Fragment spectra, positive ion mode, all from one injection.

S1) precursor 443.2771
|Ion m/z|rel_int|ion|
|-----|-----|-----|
|69.0706|2|C5H9+|
|81.0706|4|C6H9+|
|83.0861|1||
|95.0859|2||
|107.0858|2||
|109.1015|2||
|141.0522|58|C5H10NaO3+|
|165.0914|3|C10H13O2+|
|325.2140|3|C20H30NaO2+|
|443.2768|100|precursor|
Result: Ion C25H40NaO5+, likely [M+Na]+ of C25H40O5; structure open. Energy setting: 27.5.

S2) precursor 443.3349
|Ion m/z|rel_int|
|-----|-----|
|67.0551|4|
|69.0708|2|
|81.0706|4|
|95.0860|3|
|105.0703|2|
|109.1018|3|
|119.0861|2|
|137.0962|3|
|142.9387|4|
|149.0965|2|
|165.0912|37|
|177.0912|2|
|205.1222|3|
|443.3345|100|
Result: By mass alone: 149.0965 C10H13O+, 137.0962 C9H13O+, 119.0861 C9H11+, 109.1018 C8H13+, 95.0860 C7H11+. No confident formula. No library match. Energy setting: 27.5.

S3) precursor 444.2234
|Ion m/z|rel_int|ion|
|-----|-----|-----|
|79.0550|35|C6H7+|
|81.0706|69|C6H9+|
|91.0548|48|C7H7+|
|93.0704|40|C7H9+|
|95.0861|44|C7H11+|
|105.0703|49|C8H9+|
|107.0861|48|C8H11+|
|119.0859|100|C9H11+|
|121.1013|36|C9H13+|
|133.1017|37|C10H13+|
|161.1327|44|C12H17+|
|189.1639|69|C14H21+|
|409.2367|87||
|426.2634|48||
Result: Ion formula probably C21H34NO9+. This spectrum alone may not be enough to confirm it. Energy setting: 27.5.

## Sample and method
Species named by the depositors: Sagittaria trifolia
Acquired on: Q Exactive
Study: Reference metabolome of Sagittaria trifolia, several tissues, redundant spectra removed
